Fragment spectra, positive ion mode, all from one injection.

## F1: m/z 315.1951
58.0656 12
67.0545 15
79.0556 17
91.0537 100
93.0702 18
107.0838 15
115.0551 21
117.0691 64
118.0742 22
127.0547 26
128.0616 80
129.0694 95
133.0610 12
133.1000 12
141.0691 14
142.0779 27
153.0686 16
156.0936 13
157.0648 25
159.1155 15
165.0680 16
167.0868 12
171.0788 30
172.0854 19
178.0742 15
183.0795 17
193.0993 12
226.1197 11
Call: Likely formula C20H26O3 ([M+H]+, ion C20H27O3+). (p = 0.87). Retention 364 s.
Fragment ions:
  67.0545: C5H7+
  91.0537: C7H7+
  93.0702: C7H9+
  115.0551: C9H7+
  117.0691: C9H9+
  127.0547: C10H7+
  128.0616: C10H8+•
  129.0694: C10H9+
  141.0691: C11H9+
  142.0779: C11H10+•
  156.0936: C12H12+•
  157.0648: C11H9O+
  183.0795: C13H11O+

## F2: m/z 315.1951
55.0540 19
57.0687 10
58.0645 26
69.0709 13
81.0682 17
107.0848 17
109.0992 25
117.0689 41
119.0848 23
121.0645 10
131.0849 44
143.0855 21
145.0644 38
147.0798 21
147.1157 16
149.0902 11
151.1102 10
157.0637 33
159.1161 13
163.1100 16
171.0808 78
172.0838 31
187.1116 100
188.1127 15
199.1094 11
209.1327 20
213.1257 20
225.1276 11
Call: [M+H]+ of C20H26O3, probably CC(C)c1ccc2c(c1)C(=O)CC1C(C)(C(=O)O)CCCC21C. Likely class: Prenol lipids. (p = 0.80). Retention 365 s.
Possible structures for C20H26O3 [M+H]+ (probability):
  80% CC(C)c1ccc2c(c1)C(=O)CC1C(C)(C(=O)O)CCCC21C
  20% other
Fragment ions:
  55.0540: C4H7+
  107.0848: C8H11+
  117.0689: C9H9+
  119.0848: C9H11+
  121.0645: C8H9O+
  131.0849: C10H11+
  143.0855: C11H11+
  145.0644: C10H9O+
  147.0798: C10H11O+
  147.1157: C11H15+
  157.0637: C11H9O+
  159.1161: C12H15+
  171.0808: C12H11O+
  187.1116: C13H15O+
  209.1327: C16H17+
  225.1276: C16H17O+ (loss of C4H10O2)

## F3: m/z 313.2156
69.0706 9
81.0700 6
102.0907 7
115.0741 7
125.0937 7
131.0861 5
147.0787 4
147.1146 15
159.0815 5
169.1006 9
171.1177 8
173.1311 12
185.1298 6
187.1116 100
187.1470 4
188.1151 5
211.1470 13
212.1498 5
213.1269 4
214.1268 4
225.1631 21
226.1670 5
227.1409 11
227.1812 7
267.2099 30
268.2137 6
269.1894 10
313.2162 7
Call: Likely formula C21H28O2 ([M+H]+, ion C21H29O2+). Likely class: Prenol lipids. (p = 0.84). Retention 367 s.
Fragment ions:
  69.0706: C5H9+
  81.0700: C6H9+
  131.0861: C10H11+
  169.1006: C13H13+
  171.1177: C13H15+
  173.1311: C13H17+
  187.1116: C13H15O+
  187.1470: C14H19+
  211.1470: C16H19+
  213.1269: C15H17O+
  225.1631: C17H21+ (loss of C4H8O2)
  267.2099: C20H27+ (loss of CH2O2)
  269.1894: C19H25O+ (loss of C2H4O)
  313.2162: precursor

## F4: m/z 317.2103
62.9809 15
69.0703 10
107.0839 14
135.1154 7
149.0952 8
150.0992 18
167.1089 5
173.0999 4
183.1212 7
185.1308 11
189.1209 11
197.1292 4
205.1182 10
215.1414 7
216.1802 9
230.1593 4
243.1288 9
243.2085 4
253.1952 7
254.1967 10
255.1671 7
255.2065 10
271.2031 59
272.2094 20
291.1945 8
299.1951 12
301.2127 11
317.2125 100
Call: Ion formula C20H29O3+; adduct and structure open. Retention 367 s.

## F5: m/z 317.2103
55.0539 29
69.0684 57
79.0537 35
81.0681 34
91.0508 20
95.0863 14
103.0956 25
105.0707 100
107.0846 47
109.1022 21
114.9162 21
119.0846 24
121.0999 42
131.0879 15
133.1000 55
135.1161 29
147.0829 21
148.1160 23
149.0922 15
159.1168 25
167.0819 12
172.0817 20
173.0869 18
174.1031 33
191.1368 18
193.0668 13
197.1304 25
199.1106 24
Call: Likely formula C20H28O3 ([M+H]+, ion C20H29O3+). (p = 0.82). Retention 367 s.
Fragment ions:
  55.0539: C4H7+
  79.0537: C6H7+
  95.0863: C7H11+
  105.0707: C8H9+
  107.0846: C8H11+
  119.0846: C9H11+
  133.1000: C10H13+
  135.1161: C10H15+
  159.1168: C12H15+
  174.1031: C12H14O+•
  199.1106: C14H15O+

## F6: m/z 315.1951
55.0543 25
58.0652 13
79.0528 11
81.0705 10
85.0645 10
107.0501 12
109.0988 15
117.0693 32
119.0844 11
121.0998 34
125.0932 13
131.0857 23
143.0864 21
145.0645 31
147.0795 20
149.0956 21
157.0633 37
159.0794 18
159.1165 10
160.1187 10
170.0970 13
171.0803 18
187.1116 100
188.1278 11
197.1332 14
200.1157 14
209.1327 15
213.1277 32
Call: Likely formula C20H26O3 ([M+H]+, ion C20H27O3+). (p = 0.90). Retention 368 s.
Possible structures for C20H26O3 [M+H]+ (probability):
  43% CC(C)c1ccc2c(c1)C(=O)CC1C(C)(C(=O)O)CCCC21C
  57% other
Fragment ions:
  55.0543: C4H7+
  81.0705: C6H9+
  85.0645: C5H9O+
  117.0693: C9H9+
  119.0844: C9H11+
  131.0857: C10H11+
  145.0645: C10H9O+
  147.0795: C10H11O+
  149.0956: C10H13O+
  159.0794: C11H11O+
  159.1165: C12H15+
  171.0803: C12H11O+
  187.1116: C13H15O+
  197.1332: C15H17+
  209.1327: C16H17+
  213.1277: C15H17O+

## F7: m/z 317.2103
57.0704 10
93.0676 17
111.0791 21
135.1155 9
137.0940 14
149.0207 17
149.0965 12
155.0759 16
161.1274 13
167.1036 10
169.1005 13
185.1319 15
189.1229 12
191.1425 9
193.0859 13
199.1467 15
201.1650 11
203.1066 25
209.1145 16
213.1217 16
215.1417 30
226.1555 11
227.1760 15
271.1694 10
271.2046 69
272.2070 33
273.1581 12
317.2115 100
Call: Likely formula C20H28O3 ([M+H]+, ion C20H29O3+). Retention 368 s.

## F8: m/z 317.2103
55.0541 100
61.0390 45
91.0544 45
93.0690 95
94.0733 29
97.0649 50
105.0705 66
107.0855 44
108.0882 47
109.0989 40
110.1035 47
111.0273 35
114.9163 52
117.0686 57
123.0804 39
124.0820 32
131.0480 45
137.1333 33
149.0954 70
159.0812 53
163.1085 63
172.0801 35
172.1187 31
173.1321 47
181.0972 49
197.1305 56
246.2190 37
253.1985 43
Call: Ion formula C20H29O3+; adduct and structure open. Retention 369 s.

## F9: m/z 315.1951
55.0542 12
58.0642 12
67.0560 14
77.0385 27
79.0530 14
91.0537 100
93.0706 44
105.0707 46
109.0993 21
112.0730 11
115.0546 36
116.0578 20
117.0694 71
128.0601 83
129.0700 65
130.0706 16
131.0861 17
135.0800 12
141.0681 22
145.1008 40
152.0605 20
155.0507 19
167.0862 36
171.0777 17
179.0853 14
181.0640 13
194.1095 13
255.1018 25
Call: Likely formula C20H26O3 ([M+H]+, ion C20H27O3+). (p = 0.86). Retention 371 s.
Fragment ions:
  55.0542: C4H7+
  77.0385: C6H5+
  91.0537: C7H7+
  93.0706: C7H9+
  105.0707: C8H9+
  115.0546: C9H7+
  117.0694: C9H9+
  129.0700: C10H9+
  131.0861: C10H11+
  135.0800: C9H11O+
  145.1008: C11H13+
  167.0862: C13H11+
  194.1095: C15H14+•

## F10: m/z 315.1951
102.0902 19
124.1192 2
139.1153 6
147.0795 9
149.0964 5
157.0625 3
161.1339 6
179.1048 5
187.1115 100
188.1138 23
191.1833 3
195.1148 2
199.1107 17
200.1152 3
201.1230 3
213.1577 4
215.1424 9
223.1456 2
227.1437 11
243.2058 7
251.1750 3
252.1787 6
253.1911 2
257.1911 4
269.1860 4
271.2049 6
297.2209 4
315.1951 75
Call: [M+H]+ of C20H26O3; a weak lead is CC(C)c1ccc2c(c1)C(=O)CC1C(C)(C(=O)O)CCCC21C or something close to it. Likely class: Prenol lipids. (p = 0.64). Retention 372 s.
Possible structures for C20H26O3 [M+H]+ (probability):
  43% CC(C)c1ccc2c(c1)C(=O)CC1C(C)(C(=O)O)CCCC21C
  57% other
Fragment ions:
  147.0795: C10H11O+
  149.0964: C10H13O+
  187.1115: C13H15O+
  199.1107: C14H15O+
  215.1424: C15H19O+
  227.1437: C16H19O+ (loss of C4H8O2)
  271.2049: C19H27O+ (loss of CO2)
  315.1951: precursor

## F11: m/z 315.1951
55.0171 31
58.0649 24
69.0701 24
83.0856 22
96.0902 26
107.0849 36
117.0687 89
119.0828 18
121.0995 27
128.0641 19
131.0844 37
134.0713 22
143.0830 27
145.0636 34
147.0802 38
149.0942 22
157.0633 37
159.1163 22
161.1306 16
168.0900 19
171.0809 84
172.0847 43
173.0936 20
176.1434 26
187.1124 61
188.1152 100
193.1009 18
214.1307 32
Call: Tentatively CC(C)c1ccc2c(c1)C(=O)CC1C(C)(C(=O)O)CCCC21C (C20H26O3, [M+H]+). Retention 372 s.

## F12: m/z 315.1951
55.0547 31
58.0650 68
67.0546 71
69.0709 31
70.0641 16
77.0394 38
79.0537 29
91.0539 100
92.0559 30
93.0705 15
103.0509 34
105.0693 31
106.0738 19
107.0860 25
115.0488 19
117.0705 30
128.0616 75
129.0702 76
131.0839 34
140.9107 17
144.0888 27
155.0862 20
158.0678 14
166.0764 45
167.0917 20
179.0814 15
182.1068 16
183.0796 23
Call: By mass alone: 155.0862 C12H11+, 129.0702 C10H9+, 117.0705 C9H9+, 107.0860 C8H11+, 105.0693 C8H9+, 93.0705 C7H9+, 91.0539 C7H7+, 79.0537 C6H7+, 77.0394 C6H5+, 70.0641 C4H8N+, 67.0546 C5H7+, 58.0650 C3H8N+, 55.0547 C4H7+. Retention 372 s.

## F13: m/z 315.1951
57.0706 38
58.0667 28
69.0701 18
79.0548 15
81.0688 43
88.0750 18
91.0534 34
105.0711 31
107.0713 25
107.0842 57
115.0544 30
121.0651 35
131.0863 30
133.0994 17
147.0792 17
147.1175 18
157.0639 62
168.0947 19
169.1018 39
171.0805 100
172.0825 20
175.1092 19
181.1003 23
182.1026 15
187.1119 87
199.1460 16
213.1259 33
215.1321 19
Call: [M+H]+ of C20H26O3; a weak lead is CC(C)c1ccc2c(c1)C(=O)CC1C(C)(C(=O)O)CCCC21C or something close to it. (p = 0.57). Retention 373 s.
Possible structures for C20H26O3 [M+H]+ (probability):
  43% CC(C)c1ccc2c(c1)C(=O)CC1C(C)(C(=O)O)CCCC21C
  57% other
Fragment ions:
  57.0706: C4H9+
  69.0701: C5H9+
  79.0548: C6H7+
  81.0688: C6H9+
  91.0534: C7H7+
  115.0544: C9H7+
  121.0651: C8H9O+
  131.0863: C10H11+
  147.0792: C10H11O+
  147.1175: C11H15+
  157.0639: C11H9O+
  169.1018: C13H13+
  171.0805: C12H11O+
  181.1003: C14H13+
  187.1119: C13H15O+
  213.1259: C15H17O+

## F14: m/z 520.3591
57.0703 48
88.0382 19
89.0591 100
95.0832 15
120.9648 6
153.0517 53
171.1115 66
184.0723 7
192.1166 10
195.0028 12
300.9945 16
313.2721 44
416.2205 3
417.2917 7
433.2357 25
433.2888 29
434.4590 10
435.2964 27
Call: By mass alone: 89.0591 C4H9O2+, 88.0382 C3H6NO2+, 57.0703 C4H9+. Retention 373 s.

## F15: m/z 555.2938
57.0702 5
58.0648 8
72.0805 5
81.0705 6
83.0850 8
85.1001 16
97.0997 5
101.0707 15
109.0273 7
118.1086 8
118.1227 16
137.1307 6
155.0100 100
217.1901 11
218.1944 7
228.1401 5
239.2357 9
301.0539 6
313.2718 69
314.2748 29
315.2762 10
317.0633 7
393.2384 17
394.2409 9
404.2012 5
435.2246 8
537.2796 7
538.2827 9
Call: By mass alone: 118.1227 C6H16NO+, 101.0707 C4H9N2O+, 85.1001 C6H13+, 83.0850 C6H11+, 81.0705 C6H9+, 58.0648 C3H8N+. Retention 374 s.

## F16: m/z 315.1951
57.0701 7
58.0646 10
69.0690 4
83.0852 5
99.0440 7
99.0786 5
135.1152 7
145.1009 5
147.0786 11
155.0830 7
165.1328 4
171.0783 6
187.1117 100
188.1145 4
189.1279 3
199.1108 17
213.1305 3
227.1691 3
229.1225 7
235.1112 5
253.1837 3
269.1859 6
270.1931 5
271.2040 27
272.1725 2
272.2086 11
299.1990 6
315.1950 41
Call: [M+H]+ of C20H26O3; a weak lead is CC(C)c1ccc2c(c1)C(=O)CC1C(C)(C(=O)O)CCCC21C or something close to it. Likely class: Prenol lipids. (p = 0.62). Retention 374 s.
Possible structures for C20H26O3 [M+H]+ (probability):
  43% CC(C)c1ccc2c(c1)C(=O)CC1C(C)(C(=O)O)CCCC21C
  57% other
Fragment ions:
  57.0701: C4H9+
  83.0852: C6H11+
  99.0440: C5H7O2+
  145.1009: C11H13+
  187.1117: C13H15O+
  199.1108: C14H15O+
  229.1225: C15H17O2+ (loss of C5H10O)
  235.1112: C17H15O+ (loss of C3H12O2)
  271.2040: C19H27O+ (loss of CO2)
  315.1950: precursor

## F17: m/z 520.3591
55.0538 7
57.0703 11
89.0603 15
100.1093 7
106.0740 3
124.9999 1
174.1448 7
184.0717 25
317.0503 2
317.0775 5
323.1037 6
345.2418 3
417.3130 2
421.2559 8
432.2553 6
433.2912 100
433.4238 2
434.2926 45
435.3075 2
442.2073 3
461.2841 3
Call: Best ion formula, uncertain: C28H51NNaO6+. Another ion of the same compound would help confirm this. (p = 0.80). Retention 380 s.
Fragment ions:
  55.0538: C4H7+
  57.0703: C4H9+
  184.0717: C9H12O4+•
  421.2559: C22H38NaO6+ (loss of C6H13N)
  433.2912: C24H42NaO5+ (loss of C4H9NO)

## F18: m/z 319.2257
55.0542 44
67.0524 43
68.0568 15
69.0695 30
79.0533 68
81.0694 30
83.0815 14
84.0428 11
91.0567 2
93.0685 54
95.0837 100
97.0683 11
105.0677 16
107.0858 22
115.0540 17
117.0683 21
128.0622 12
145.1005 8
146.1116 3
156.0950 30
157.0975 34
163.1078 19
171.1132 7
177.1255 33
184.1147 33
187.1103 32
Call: Ion formula C20H31O3+; adduct and structure open. Much of the strong signal is not assigned to this ion. Retention 380 s.

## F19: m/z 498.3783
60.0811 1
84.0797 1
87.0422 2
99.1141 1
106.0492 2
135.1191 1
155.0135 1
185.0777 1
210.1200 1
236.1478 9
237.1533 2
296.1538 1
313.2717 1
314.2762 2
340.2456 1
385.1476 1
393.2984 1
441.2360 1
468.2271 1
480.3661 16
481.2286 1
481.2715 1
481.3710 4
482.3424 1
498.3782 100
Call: Best ion formula, uncertain: C28H52NO6+. (p = 0.68). Retention 382 s.
Fragment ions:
  60.0811: C3H10N+
  84.0797: C5H10N+
  106.0492: C3H8NO3+
  236.1478: C10H22NO5+
  313.2717: C19H37O3+
  340.2456: C19H34NO4+
  480.3661: C28H50NO5+ (loss of H2O)
  498.3782: precursor

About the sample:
Species: Tolypocladium inflatum
Acquired on: 6545 Q-TOF LC/MS
Preparation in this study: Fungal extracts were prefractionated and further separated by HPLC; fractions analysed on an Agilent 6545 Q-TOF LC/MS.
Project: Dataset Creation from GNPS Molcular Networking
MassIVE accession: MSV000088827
